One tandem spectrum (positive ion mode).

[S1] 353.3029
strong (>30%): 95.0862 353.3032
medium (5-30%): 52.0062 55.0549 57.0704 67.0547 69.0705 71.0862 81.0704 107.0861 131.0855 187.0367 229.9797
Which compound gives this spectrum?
Low-mass fragments fit 131.0855 C10H11+, 107.0861 C8H11+, 95.0862 C7H11+, 81.0704 C6H9+, 67.0547 C5H7+, 57.0704 C4H9+. No formula scored well. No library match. Eluted at 492 s.

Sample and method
Source: Euphorbiaceae
Mass spectrometer: Q-Exactive Plus
Preparation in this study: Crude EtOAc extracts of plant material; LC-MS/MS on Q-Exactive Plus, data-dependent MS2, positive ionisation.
Method: Q-Exactive Plus, ddMS2, positive mode
Setting: New Caledonia
Extract: ethyl acetate
Material: plant crude extract
Study: New Caledonian Euphorbiaceae part2
MassIVE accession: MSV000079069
